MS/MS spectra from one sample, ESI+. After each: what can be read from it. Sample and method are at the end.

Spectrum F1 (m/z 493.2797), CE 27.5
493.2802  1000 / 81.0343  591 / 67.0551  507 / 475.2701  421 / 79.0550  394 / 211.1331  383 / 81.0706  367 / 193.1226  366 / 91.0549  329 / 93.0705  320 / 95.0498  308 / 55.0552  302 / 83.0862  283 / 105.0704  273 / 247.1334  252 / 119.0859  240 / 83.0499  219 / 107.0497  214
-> Ion formula probably C27H41O8+.
Annotated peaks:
  m/z 55.0552 C4H7+
  m/z 67.0551 C5H7+
  m/z 79.0550 C6H7+
  m/z 81.0343 C5H5O+
  m/z 81.0706 C6H9+
  m/z 83.0499 C5H7O+
  m/z 83.0862 C6H11+
  m/z 91.0549 C7H7+
  m/z 93.0705 C7H9+
  m/z 95.0498 C6H7O+
  m/z 105.0704 C8H9+
  m/z 107.0497 C7H7O+
  m/z 119.0859 C9H11+
  m/z 193.1226 C12H17O2+
  m/z 211.1331 C12H19O3+
  m/z 247.1334 C15H19O3+
  m/z 475.2701 C27H39O7+ (loss of H2O)
  m/z 493.2802 precursor

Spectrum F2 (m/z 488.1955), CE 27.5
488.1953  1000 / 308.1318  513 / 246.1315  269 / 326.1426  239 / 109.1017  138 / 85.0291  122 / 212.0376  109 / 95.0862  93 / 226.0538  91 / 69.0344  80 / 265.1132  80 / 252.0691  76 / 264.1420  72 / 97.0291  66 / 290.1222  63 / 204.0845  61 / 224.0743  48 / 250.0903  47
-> Ion C22H34NO9S+, likely [M+H]+ of C22H33NO9S; structure open.
Annotated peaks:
  m/z 69.0344 C4H5O+
  m/z 85.0291 C4H5O2+
  m/z 95.0862 C7H11+
  m/z 97.0291 C5H5O2+
  m/z 109.1017 C8H13+
  m/z 204.0845 C12H14NS+
  m/z 212.0376 C9H10NO3S+
  m/z 224.0743 C11H14NO2S+
  m/z 226.0538 C10H12NO3S+
  m/z 246.1315 C15H20NS+
  m/z 250.0903 C13H16NO2S+
  m/z 252.0691 C12H14NO3S+
  m/z 264.1420 C15H22NOS+
  m/z 265.1132 C14H19NO2S+•
  m/z 290.1222 C16H20NO2S+ (loss of C6H14O7)
  m/z 308.1318 C16H22NO3S+ (loss of C6H12O6)
  m/z 326.1426 C16H24NO4S+ (loss of C6H10O5)
  m/z 488.1953 precursor

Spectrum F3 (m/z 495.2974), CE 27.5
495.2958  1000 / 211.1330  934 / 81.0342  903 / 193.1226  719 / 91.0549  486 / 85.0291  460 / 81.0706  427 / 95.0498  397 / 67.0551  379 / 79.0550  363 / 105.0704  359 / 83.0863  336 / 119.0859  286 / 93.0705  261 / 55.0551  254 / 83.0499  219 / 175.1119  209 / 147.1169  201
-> Ion formula probably C27H43O8+.
Annotated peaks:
  m/z 55.0551 C4H7+
  m/z 67.0551 C5H7+
  m/z 79.0550 C6H7+
  m/z 81.0342 C5H5O+
  m/z 81.0706 C6H9+
  m/z 83.0499 C5H7O+
  m/z 83.0863 C6H11+
  m/z 85.0291 C4H5O2+
  m/z 91.0549 C7H7+
  m/z 93.0705 C7H9+
  m/z 95.0498 C6H7O+
  m/z 105.0704 C8H9+
  m/z 119.0859 C9H11+
  m/z 147.1169 C11H15+
  m/z 175.1119 C12H15O+
  m/z 193.1226 C12H17O2+
  m/z 211.1330 C12H19O3+
  m/z 495.2958 precursor

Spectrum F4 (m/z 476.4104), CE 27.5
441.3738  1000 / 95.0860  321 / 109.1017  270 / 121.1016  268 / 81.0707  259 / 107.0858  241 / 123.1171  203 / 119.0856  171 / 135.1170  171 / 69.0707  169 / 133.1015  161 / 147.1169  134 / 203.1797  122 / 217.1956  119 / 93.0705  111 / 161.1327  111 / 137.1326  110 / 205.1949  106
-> Losses from the precursor: H2O + NH3 to 441.3738. Ranked ion formulas (unconfirmed): C30H54NO3+, score 0.89. Top candidate: [M+H]+ of C30H53NO3. If C30H54NO3+: assigned ions: 441.3738 C30H49O2+, 217.1956 C16H25+, 205.1949 C15H25+, 203.1797 C15H23+, 161.1327 C12H17+, 147.1169 C11H15+, 137.1326 C10H17+, 135.1170 C10H15+, 133.1015 C10H13+, 123.1171 C9H15+, 121.1016 C9H13+, 119.0856 C9H11+, 109.1017 C8H13+, 107.0858 C8H11+, 95.0860 C7H11+, 93.0705 C7H9+, 81.0707 C6H9+, 69.0707 C5H9+.

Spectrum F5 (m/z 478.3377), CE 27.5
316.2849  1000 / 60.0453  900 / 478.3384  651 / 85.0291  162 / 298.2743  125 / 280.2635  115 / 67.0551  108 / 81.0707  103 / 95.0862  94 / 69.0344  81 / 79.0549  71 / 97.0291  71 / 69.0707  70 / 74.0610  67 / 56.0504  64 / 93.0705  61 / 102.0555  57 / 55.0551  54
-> Ion C24H48NO8+, likely [M+H]+ of C24H47NO8; structure open.
Annotated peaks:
  m/z 55.0551 C4H7+
  m/z 56.0504 C3H6N+
  m/z 60.0453 C2H6NO+
  m/z 67.0551 C5H7+
  m/z 69.0344 C4H5O+
  m/z 69.0707 C5H9+
  m/z 74.0610 C3H8NO+
  m/z 79.0549 C6H7+
  m/z 81.0707 C6H9+
  m/z 85.0291 C4H5O2+
  m/z 93.0705 C7H9+
  m/z 95.0862 C7H11+
  m/z 97.0291 C5H5O2+
  m/z 102.0555 C4H8NO2+
  m/z 280.2635 C18H34NO+ (loss of C6H14O7)
  m/z 298.2743 C18H36NO2+ (loss of C6H12O6)
  m/z 316.2849 C18H38NO3+ (loss of C6H10O5)
  m/z 478.3384 precursor

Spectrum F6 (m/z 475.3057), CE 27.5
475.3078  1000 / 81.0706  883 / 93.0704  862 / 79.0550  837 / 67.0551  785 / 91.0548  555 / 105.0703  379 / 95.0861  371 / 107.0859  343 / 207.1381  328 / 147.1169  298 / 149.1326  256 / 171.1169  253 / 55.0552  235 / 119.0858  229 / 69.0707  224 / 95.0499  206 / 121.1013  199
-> Ion formula probably C28H43O6+.
Annotated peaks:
  m/z 55.0552 C4H7+
  m/z 67.0551 C5H7+
  m/z 69.0707 C5H9+
  m/z 79.0550 C6H7+
  m/z 81.0706 C6H9+
  m/z 91.0548 C7H7+
  m/z 93.0704 C7H9+
  m/z 95.0499 C6H7O+
  m/z 95.0861 C7H11+
  m/z 105.0703 C8H9+
  m/z 107.0859 C8H11+
  m/z 119.0858 C9H11+
  m/z 121.1013 C9H13+
  m/z 147.1169 C11H15+
  m/z 149.1326 C11H17+
  m/z 171.1169 C13H15+
  m/z 207.1381 C13H19O2+
  m/z 475.3078 precursor

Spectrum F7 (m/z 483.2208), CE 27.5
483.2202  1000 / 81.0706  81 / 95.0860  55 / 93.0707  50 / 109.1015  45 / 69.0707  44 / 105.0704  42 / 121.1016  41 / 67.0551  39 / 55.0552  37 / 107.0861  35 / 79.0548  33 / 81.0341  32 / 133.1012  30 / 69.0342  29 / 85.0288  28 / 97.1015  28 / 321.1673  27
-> Losses from the precursor: C6H10O5 to 321.1673. Small ions: 133.1012 C10H13+, 121.1016 C9H13+, 109.1015 C8H13+, 107.0861 C8H11+, 105.0704 C8H9+, 97.1015 C7H13+, 95.0860 C7H11+, 93.0707 C7H9+, 85.0288 C4H5O2+, 81.0706 C6H9+, 81.0341 C5H5O+, 79.0548 C6H7+, 69.0342 C4H5O+. Ranked ion formulas (unconfirmed): C22H36NaO10+, score 0.23; C24H35O10+, score 0.10.

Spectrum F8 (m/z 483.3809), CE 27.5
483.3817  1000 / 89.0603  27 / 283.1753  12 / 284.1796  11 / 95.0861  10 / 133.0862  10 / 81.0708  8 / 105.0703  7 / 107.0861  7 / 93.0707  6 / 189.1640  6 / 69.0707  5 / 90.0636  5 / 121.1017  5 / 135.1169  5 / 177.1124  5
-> Small ions: 135.1169 C10H15+, 133.0862 C6H13O3+, 121.1017 C9H13+, 107.0861 C8H11+, 105.0703 C8H9+, 95.0861 C7H11+, 89.0603 C4H9O2+.

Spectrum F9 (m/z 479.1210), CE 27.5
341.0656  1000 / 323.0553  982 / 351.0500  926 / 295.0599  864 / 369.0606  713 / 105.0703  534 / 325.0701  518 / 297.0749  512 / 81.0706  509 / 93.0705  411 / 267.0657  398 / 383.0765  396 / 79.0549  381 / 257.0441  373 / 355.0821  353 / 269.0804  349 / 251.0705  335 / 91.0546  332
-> Ion formula probably C22H23O12+.
Annotated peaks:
  m/z 79.0549 C6H7+
  m/z 81.0706 C6H9+
  m/z 91.0546 C7H7+
  m/z 93.0705 C7H9+
  m/z 105.0703 C8H9+
  m/z 251.0705 C16H11O3+
  m/z 257.0441 C14H9O5+
  m/z 267.0657 C16H11O4+
  m/z 269.0804 C16H13O4+
  m/z 295.0599 C17H11O5+ (loss of C5H12O7)
  m/z 341.0656 C18H13O7+ (loss of C4H10O5)
  m/z 351.0500 C19H11O7+ (loss of C3H12O5)
  m/z 355.0821 C19H15O7+ (loss of C3H8O5)
  m/z 369.0606 C19H13O8+ (loss of C3H10O4)
  m/z 383.0765 C20H15O8+ (loss of C2H8O4)

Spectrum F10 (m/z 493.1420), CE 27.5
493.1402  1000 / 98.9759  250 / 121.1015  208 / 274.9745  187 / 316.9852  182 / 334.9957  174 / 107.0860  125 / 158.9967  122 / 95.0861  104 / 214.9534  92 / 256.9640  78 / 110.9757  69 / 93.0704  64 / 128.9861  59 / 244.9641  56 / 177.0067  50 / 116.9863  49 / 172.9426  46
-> Small ions: 121.1015 C9H13+, 107.0860 C8H11+, 95.0861 C7H11+, 93.0704 C7H9+.

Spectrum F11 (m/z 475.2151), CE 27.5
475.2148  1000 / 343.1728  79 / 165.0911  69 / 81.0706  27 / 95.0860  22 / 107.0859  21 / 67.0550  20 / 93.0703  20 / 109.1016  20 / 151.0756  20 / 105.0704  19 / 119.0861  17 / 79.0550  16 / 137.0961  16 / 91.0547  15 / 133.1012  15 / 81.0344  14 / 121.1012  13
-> Losses from the precursor: C5H8O4 to 343.1728. Small ions: 137.0961 C9H13O+, 133.1012 C10H13+, 121.1012 C9H13+, 119.0861 C9H11+, 109.1016 C8H13+, 107.0859 C8H11+, 105.0704 C8H9+, 95.0860 C7H11+, 93.0703 C7H9+, 91.0547 C7H7+, 81.0706 C6H9+, 79.0550 C6H7+. Ranked ion formulas (unconfirmed): C26H35O6S+, score 0.20; C20H36NaO11+, score 0.14.

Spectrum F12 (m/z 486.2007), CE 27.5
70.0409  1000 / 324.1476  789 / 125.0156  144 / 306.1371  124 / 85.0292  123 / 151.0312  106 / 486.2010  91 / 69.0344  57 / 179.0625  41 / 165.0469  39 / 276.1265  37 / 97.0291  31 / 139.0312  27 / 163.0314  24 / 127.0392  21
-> Tentatively CC(C)(COC1OC(CO)C(O)C(O)C1O)C(O)(CCc1ccc(Cl)cc1)Cn1cncn1 or a related isomer (C22H32ClN3O7, [M+H]+). Class: Fatty Acyls.
Annotated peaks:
  m/z 69.0344 C4H5O+
  m/z 85.0292 C4H5O2+
  m/z 125.0156 C7H6Cl+
  m/z 151.0312 C9H8Cl+
  m/z 179.0625 C11H12Cl+
  m/z 306.1371 C16H21ClN3O+ (loss of C6H12O6)
  m/z 324.1476 C16H23ClN3O2+ (loss of C6H10O5)
  m/z 486.2010 precursor
Structure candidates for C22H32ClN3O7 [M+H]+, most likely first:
  0.64 CC(C)(COC1OC(CO)C(O)C(O)C1O)C(O)(CCc1ccc(Cl)cc1)Cn1cncn1
  0.04 CC(C)(CO)C(CCc1ccc(Cl)cc1)(Cn1cncn1)OC1OC(CO)C(O)C(O)C1O (in silico)
  0.32 something else

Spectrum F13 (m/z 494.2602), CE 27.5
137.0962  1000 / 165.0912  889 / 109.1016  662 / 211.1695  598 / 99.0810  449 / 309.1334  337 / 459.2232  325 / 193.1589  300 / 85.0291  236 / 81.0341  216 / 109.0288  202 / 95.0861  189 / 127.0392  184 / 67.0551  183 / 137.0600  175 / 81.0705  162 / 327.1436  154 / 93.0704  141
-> Ion C22H40NO11+, likely [M+NH4]+ of C22H36O11; structure open.
Annotated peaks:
  m/z 67.0551 C5H7+
  m/z 81.0341 C5H5O+
  m/z 81.0705 C6H9+
  m/z 85.0291 C4H5O2+
  m/z 93.0704 C7H9+
  m/z 95.0861 C7H11+
  m/z 99.0810 C6H11O+
  m/z 109.0288 C6H5O2+
  m/z 109.1016 C8H13+
  m/z 127.0392 C6H7O3+
  m/z 137.0600 C8H9O2+
  m/z 137.0962 C9H13O+
  m/z 165.0912 C10H13O2+
  m/z 193.1589 C13H21O+
  m/z 211.1695 C13H23O2+
  m/z 459.2232 C22H35O10+ (loss of H2O + NH3)

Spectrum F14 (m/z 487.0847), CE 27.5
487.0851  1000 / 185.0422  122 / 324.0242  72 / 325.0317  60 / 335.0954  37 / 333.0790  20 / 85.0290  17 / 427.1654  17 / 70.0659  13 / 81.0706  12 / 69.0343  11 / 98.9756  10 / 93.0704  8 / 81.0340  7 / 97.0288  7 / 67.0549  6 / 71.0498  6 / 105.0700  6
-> Losses from the precursor: C6H10O5 to 325.0317. Small ions: 97.0288 C5H5O2+, 93.0704 C7H9+, 85.0290 C4H5O2+, 81.0706 C6H9+, 81.0340 C5H5O+.

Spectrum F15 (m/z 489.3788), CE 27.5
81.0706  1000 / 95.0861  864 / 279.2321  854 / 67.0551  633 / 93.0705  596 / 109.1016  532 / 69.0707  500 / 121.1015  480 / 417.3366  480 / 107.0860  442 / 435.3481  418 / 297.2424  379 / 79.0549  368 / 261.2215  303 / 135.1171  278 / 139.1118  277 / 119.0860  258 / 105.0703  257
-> Losses from the precursor: 3 H2O to 435.3481. Ranked ion formulas (unconfirmed): C27H53O7+, score 0.67. Top candidate: [M+H]+ of C27H52O7. If C27H53O7+: fragments: 435.3481 C27H47O4+, 417.3366 C27H45O3+, 297.2424 C18H33O3+, 261.2215 C18H29O+, 139.1118 C9H15O+, 135.1171 C10H15+, 121.1015 C9H13+, 119.0860 C9H11+, 109.1016 C8H13+, 107.0860 C8H11+, 105.0703 C8H9+, 95.0861 C7H11+, 93.0705 C7H9+, 81.0706 C6H9+, 79.0549 C6H7+, 69.0707 C5H9+, 67.0551 C5H7+.

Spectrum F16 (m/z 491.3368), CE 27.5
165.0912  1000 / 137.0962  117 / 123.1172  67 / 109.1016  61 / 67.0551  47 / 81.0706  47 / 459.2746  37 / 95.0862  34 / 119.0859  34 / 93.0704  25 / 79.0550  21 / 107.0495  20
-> Ion C29H47O6+, likely [M+H]+ of C29H46O6; structure open. Class: Prenol lipids.
Annotated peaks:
  m/z 67.0551 C5H7+
  m/z 81.0706 C6H9+
  m/z 109.1016 C8H13+
  m/z 123.1172 C9H15+
  m/z 137.0962 C9H13O+
  m/z 165.0912 C10H13O2+
Structure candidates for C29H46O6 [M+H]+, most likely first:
  0.09 Cc1c(C)c2c(c(C)c1O)CCC(C)(CCCC(C)CCCC(C)CCCC(C(=O)O)C(=O)O)O2 (in silico)
  0.04 Cc1c(C)c2c(c(C)c1O)CCC(C)(CCCC(C)CCCC(CCCC(C)C(=O)O)C(=O)O)O2 (in silico)
  0.03 Cc1c(C)c2c(c(C)c1O)CCC(C)(CCCC(CCCC(C)CCCC(C)C(=O)O)C(=O)O)O2 (in silico)
  0.84 something else

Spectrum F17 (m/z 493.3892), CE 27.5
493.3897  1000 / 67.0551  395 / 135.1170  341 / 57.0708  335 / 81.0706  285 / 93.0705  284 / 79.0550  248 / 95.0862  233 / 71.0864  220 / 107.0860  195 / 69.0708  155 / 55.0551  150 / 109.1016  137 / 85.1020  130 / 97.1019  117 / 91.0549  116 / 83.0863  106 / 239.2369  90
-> Ion formula probably C30H53O5+.
Annotated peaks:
  m/z 55.0551 C4H7+
  m/z 57.0708 C4H9+
  m/z 67.0551 C5H7+
  m/z 69.0708 C5H9+
  m/z 71.0864 C5H11+
  m/z 79.0550 C6H7+
  m/z 81.0706 C6H9+
  m/z 83.0863 C6H11+
  m/z 85.1020 C6H13+
  m/z 91.0549 C7H7+
  m/z 93.0705 C7H9+
  m/z 95.0862 C7H11+
  m/z 97.1019 C7H13+
  m/z 107.0860 C8H11+
  m/z 109.1016 C8H13+
  m/z 135.1170 C10H15+
  m/z 239.2369 C16H31O+
  m/z 493.3897 precursor

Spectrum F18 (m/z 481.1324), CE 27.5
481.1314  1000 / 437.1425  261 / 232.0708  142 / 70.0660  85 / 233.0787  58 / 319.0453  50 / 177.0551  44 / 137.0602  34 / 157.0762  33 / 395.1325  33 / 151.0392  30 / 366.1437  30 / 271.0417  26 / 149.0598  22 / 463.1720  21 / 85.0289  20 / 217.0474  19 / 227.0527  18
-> Losses from the precursor: CO2 to 437.1425, C3H2O3 to 395.1325. Small ions: 157.0762 C10H9N2+, 137.0602 C8H9O2+, 85.0289 C4H5O2+.

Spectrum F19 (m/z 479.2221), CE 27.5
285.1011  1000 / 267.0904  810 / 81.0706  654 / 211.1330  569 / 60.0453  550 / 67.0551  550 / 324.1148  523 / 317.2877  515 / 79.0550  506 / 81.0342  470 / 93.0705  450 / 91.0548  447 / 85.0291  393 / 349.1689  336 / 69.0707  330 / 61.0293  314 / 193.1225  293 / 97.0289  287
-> Small ions: 97.0289 C5H5O2+, 93.0705 C7H9+, 91.0548 C7H7+, 85.0291 C4H5O2+, 81.0706 C6H9+, 81.0342 C5H5O+, 79.0550 C6H7+.

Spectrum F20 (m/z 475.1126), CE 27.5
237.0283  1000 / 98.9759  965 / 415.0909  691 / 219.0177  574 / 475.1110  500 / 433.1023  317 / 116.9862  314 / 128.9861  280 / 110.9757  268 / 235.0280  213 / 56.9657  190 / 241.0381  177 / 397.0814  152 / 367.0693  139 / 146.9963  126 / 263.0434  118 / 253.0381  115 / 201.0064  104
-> Probably not a sample metabolite as such: calcium adduct ion, CaC18H27O12+.

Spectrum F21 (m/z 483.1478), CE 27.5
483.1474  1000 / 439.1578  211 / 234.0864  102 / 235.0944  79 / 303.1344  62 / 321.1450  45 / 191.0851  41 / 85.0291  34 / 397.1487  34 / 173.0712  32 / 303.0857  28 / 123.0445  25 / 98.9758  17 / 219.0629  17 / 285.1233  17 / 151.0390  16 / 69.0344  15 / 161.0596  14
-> Losses from the precursor: CO2 to 439.1578, C3H2O3 to 397.1487, C6H12O6 to 303.0857. Small ions: 123.0445 C7H7O2+, 85.0291 C4H5O2+.

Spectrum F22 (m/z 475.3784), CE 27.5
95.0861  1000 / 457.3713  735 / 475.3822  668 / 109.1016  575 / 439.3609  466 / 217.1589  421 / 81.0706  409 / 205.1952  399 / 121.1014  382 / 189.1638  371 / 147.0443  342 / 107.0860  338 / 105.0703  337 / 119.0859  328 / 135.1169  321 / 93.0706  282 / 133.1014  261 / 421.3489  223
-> Small ions: 135.1169 C10H15+, 133.1014 C10H13+, 121.1014 C9H13+, 119.0859 C9H11+, 109.1016 C8H13+, 107.0860 C8H11+, 105.0703 C8H9+, 95.0861 C7H11+, 93.0706 C7H9+, 81.0706 C6H9+.

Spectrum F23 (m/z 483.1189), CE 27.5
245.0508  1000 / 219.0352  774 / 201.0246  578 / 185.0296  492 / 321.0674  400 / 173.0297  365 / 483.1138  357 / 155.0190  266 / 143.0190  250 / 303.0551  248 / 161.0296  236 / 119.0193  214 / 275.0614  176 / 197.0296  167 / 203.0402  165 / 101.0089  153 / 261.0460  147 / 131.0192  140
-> Losses from the precursor: C6H10O5 to 321.0674, C6H12O6 to 303.0551.

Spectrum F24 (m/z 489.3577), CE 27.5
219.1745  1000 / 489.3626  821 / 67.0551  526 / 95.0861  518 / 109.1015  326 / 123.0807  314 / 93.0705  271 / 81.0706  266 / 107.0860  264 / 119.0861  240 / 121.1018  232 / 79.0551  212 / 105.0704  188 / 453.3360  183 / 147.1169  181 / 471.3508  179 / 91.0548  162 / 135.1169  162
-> Small ions: 147.1169 C11H15+, 135.1169 C10H15+, 123.0807 C8H11O+, 121.1018 C9H13+, 119.0861 C9H11+, 109.1015 C8H13+, 107.0860 C8H11+, 105.0704 C8H9+, 95.0861 C7H11+, 93.0705 C7H9+, 91.0548 C7H7+, 81.0706 C6H9+.

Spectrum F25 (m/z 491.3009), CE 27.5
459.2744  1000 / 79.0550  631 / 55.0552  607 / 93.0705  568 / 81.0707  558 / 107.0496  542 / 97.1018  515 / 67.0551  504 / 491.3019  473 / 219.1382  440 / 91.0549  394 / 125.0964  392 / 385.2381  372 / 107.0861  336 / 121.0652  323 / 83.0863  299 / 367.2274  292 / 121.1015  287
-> Ion formula probably C28H43O7+.
Annotated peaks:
  m/z 55.0552 C4H7+
  m/z 67.0551 C5H7+
  m/z 79.0550 C6H7+
  m/z 81.0707 C6H9+
  m/z 83.0863 C6H11+
  m/z 91.0549 C7H7+
  m/z 93.0705 C7H9+
  m/z 97.1018 C7H13+
  m/z 107.0496 C7H7O+
  m/z 107.0861 C8H11+
  m/z 121.0652 C8H9O+
  m/z 121.1015 C9H13+
  m/z 125.0964 C8H13O+
  m/z 219.1382 C14H19O2+
  m/z 385.2381 C24H33O4+ (loss of C4H10O3)
  m/z 459.2744 C27H39O6+ (loss of CH4O)
  m/z 491.3019 precursor

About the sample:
Study organism: Camellia sinensis
MS platform: Q Exactive
Project: Reference metabolome of Camellia sinensis, several tissues, redundant spectra removed
